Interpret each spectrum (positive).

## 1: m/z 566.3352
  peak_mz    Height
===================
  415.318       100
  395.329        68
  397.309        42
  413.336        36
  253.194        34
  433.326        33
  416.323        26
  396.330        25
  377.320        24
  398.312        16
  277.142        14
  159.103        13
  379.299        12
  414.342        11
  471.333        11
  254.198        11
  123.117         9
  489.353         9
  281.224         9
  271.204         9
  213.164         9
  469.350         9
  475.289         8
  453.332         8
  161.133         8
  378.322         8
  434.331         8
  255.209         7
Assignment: The ion is C27H52NO9S+. This ion alone may not settle the call. Retention 300 s.

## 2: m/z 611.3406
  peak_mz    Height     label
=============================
  131.086       100 C10H11+
  145.101        93 C11H13+
  171.117        85 C13H15+
  185.133        65 C14H17+
  183.116        63 C14H15+
  169.101        62 C13H13+
  211.147        61 C16H19+
  157.102        60 C12H13+
  159.116        55 C12H15+
  143.085        53 C11H11+
  119.085        52  C9H11+
  129.070        52  C10H9+
  117.069        50   C9H9+
  105.070        46   C8H9+
  133.101        45 C10H13+
  197.132        43 C15H17+
  199.148        39 C15H19+
  147.117        39 C11H15+
  225.161        38 C17H21+
  155.085        36 C12H11+
  173.131        34 C13H17+
  213.164        32 C16H21+
  187.147        30 C14H19+
  121.102        27  C9H13+
  141.070        25  C11H9+
  107.085        25  C8H11+
  209.133        24 C16H17+
  141.018        24 C6H5O4+
Assignment: Tentative composition C32H51O11+. This ion alone may not settle the call. (p = 0.71). Retention 301 s.

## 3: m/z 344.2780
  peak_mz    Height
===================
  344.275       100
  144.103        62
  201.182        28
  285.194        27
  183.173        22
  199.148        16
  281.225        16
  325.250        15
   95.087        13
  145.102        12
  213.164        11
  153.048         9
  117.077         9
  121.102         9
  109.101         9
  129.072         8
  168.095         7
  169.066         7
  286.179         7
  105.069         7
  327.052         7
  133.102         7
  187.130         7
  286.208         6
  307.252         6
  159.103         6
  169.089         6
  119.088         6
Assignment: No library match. No confident formula. Fragments with one fitting formula: 144.103 C7H14NO2+, 133.102 C10H13+, 121.102 C9H13+, 109.101 C8H13+, 95.087 C7H11+. Retention 305 s.

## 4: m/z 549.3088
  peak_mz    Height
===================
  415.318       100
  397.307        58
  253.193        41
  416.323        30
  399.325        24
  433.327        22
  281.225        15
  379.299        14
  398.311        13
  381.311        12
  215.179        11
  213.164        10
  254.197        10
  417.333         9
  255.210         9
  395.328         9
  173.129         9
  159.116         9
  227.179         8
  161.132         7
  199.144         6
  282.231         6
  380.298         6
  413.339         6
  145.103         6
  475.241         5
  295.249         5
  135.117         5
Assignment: The ion is C27H49O9S+. A better scan would help confirm this. Some main peaks are unassigned, so the spectrum may be mixed. Retention 305 s.

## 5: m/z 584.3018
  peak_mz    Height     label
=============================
  433.285       100
  435.283        30
  434.288        30
  513.241        22
  451.294        21
  415.277         9
  515.241         8
  453.291         7 C24H47KO3P+
  436.282         7
  514.245         6
  159.116         6 C12H15+
  452.299         5
  531.251         5
  213.163         4
  255.208         4
  215.178         4
  184.076         3
  416.278         3
  379.299         3
  227.185         3
  199.149         3
  145.099         3
Assignment: Tentative composition C26H53KNNaO7P+. This ion alone may not settle the call. (p = 0.59). Retention 310 s.

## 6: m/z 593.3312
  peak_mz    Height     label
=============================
  473.321       100
  474.329        65
  511.295        63
  379.297        61
  367.297        59
  141.018        56 C6H5O4+
  293.230        51 C15H33O5+
  197.131        51
  365.312        41
  145.101        38 C11H13+
  397.310        37
  455.310        35 C27H44NaO4+
  211.153        35
  173.134        33
  183.120        32
  251.175        31
  143.087        30 C11H11+
  199.150        30
  213.161        29
  173.098        29
  239.181        28
  169.102        27 C13H13+
  159.118        27
  383.331        26
  255.212        25 C19H27+
  227.180        25 C17H23+
  181.103        25
  185.130        24
Assignment: Tentative composition C30H50NaO10+. This ion alone may not settle the call. (p = 0.65). Retention 311 s.

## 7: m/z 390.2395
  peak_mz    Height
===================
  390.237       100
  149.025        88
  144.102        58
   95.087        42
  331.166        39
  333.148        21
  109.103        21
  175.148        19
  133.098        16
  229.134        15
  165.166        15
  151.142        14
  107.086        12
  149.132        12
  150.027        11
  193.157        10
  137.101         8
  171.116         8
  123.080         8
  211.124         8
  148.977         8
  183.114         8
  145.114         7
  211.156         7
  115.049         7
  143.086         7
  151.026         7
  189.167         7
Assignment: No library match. No confident formula. Precursor loses C3H9N to 331.166. Fragments with one fitting formula: 143.086 C11H11+, 115.049 C4H7N2O2+, 107.086 C8H11+. Retention 311 s.

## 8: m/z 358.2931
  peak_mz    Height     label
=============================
  358.291       100 C20H40NO4+ precursor
  299.219        63 C17H31O4+ (C3H9N lost)
  144.103        44 C7H14NO2+
  197.190        33 C13H25O+
  300.225        16
  195.172        15 C13H23O+
  220.180         8
  213.185         8 C13H25O2+
  129.078         7
  297.206         7
  215.193         7
  219.173         7
  162.112         7 C7H16NO3+
  198.198         6
  214.183         5
  131.091         5
  356.279         4
  233.211         4 C13H29O3+
   95.088         4
  298.214         4
  183.120         4
  195.145         4
  145.105         3
  133.105         3
   97.104         3
  159.117         3 C12H15+
  123.117         3  C9H15+
  117.092         3 C6H13O2+
Assignment: Tentative composition C20H40NO4+. (p = 0.74). Retention 316 s.

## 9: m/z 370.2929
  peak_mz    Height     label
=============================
  370.292       100 C21H40NO4+ precursor
  311.218        40
  144.102        27 C7H14NO2+
  209.189        24 C14H25O+
  227.202        17 C14H27O2+
  191.181        13 C14H23+
  121.104        10
  312.231         7
   97.101         7  C7H13+
  135.115         7 C10H15+
  107.085         5  C8H11+
  149.135         5
  111.117         4  C8H15+
  109.102         4  C8H13+
  129.080         4
  157.052         4
  125.098         3
   95.087         3  C7H11+
  313.229         3
  162.112         3 C7H16NO3+
  150.138         3
  227.129         2 C12H19O4+
  228.202         2
  147.119         2
  139.113         2
   97.066         2  C6H9O+
  210.189         2
  241.141         2 C13H21O4+
Assignment: The ion is C21H40NO4+. Class: Fatty Acyls. (p = 1.00). Retention 316 s.

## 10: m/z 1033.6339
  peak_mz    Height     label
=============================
  383.329       100 C27H43O+
  365.318        56 C27H41+
  481.297        46
  463.285        32
  401.339        29 C27H45O2+
  384.332        29
  366.322        18
  482.300        14
  464.288         9
  402.343         9
  441.331         8
  483.296         4
  385.334         4
  419.350         4
  855.712         3
Assignment: Tentative composition C54H97O14S2+. (p = 0.57). Retention 317 s.

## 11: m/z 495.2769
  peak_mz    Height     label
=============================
  379.297       100
  321.257        66 C24H33+
  267.173        26 C19H23O+
  380.300        25
  173.096        25 C12H13O+
  209.133        21 C16H17+
  397.309        18 C27H41O2+ (H2O4S lost)
  322.259        16
  183.119        15 C11H19S+
  211.146        13 C16H19+
  210.138        12
  145.101        10 C11H13+
  155.086        10 C12H11+
  171.116         9 C13H15+
  237.164         9 C18H21+
  223.148         9 C17H19+
  131.085         8 C10H11+
  157.100         8 C12H13+
  227.140         8
  361.290         8 C24H41S+
  169.102         7 C13H13+
  185.129         7
  249.165         7
  269.186         7
  143.087         7 C11H11+
  197.131         6 C15H17+
   95.086         6  C7H11+
  241.159         6 C17H21O+
Assignment: C27H43O6S+; most likely C27H46O8S as [M+H-2H2O]+. No structure assigned. Class: Steroids and steroid derivatives. A better scan would help confirm this. (p = 0.75). Retention 319 s.

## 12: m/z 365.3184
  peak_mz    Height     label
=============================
  365.320       100 C27H41+ precursor
  173.133        57 C13H17+
  145.103        57
  147.117        56 C11H15+
  281.224        52 C21H29+ (C6H12 lost)
  213.161        52
  159.115        48
  199.147        44 C15H19+
  255.207        43
  171.116        41 C13H15+
  161.133        40 C12H17+
  253.194        36 C19H25+
  107.087        35  C8H11+
  254.201        34
  185.130        32
  215.180        32 C16H23+
  133.102        30 C10H13+
  187.147        29 C14H19+
  157.100        29 C12H13+
  227.178        29 C17H23+
  201.164        26 C15H21+
  119.087        26
  257.230        26
  239.176        24
  131.082        24
  105.071        24
  109.101        24  C8H13+
  163.147        21 C12H19+
Assignment: Tentative composition C27H41+. May be an in-source fragment. (p = 0.79). Retention 319 s.

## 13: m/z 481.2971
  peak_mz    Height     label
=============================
  365.319       100
  383.331        35 C27H43O+ (H2O4S lost)
  366.321        34
  253.193        29 C19H25+
  145.103        29 C8H17S+
  255.209        27 C19H27+
  159.116        26 C12H15+
  213.163        25 C16H21+
  257.225        25 C19H29+
  147.117        22 C11H15+
  173.134        22 C13H17+
  201.162        19 C15H21+
  227.179        18 C17H23+
  199.146        17 C15H19+
  215.176        17
  107.085        17  C8H11+
  281.226        16
  283.240        15 C21H31+
  161.133        14 C12H17+
  271.203        13 C19H27O+
  171.118        13 C13H15+
  133.101        13 C10H13+
  187.148        13 C14H19+
  254.198        12
  271.242        12 C20H31+
  175.148        11 C13H19+
  384.330        11
  109.101        11  C8H13+
Assignment: C27H45O5S+; most likely C27H48O7S as [M+H-2H2O]+. No structure assigned. Class: Steroids and steroid derivatives. (p = 0.82). Retention 320 s.

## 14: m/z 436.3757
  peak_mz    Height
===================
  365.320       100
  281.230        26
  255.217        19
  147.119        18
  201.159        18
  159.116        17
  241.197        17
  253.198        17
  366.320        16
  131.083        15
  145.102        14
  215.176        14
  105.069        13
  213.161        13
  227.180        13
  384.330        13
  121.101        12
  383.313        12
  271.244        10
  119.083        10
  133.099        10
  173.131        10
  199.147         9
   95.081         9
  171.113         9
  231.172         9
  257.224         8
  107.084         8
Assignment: Tentative composition C27H50NO3+. Retention 322 s.

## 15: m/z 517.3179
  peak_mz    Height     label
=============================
  365.316       100
  463.283        80 C27H43O4S+ (3 H2O lost)
  366.324        48
  383.326        47
  464.291        33
  213.161        27
  255.211        26
  147.116        24 C11H15+
  227.180        24 C17H23+
  253.192        23
  199.146        22 C15H19+
  215.181        19
  254.199        19
  159.119        17 C9H19S+
  201.166        15 C12H25S+
  281.225        14 C21H29+
  145.103        14 C8H17S+
  161.134        12 C12H17+
  173.131        12 C13H17+
  171.120        12 C10H19S+
  283.234        12
  107.084        11
  384.332        11
  269.225        10 C20H29+
  157.103         9 C9H17S+
  109.101         9  C8H13+
  366.279         9
  315.159         8 C16H27O4S+
Assignment: C27H49O7S+; most likely C27H48O7S as [M+H]+. No structure assigned. Class: Steroids and steroid derivatives. (p = 0.85). Retention 323 s.
Ranked candidates for C27H48O7S [M+H]+: CC(CCCC(C)C1CCC2C3C(O)CC4CC(O)CCC4(C)C3CC(O)C12C)COS(=O)(=O)O (in silico), p=0.13 | not listed, p=0.87

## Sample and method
Source given for the study: animalia
Acquired on: maXis
Preparation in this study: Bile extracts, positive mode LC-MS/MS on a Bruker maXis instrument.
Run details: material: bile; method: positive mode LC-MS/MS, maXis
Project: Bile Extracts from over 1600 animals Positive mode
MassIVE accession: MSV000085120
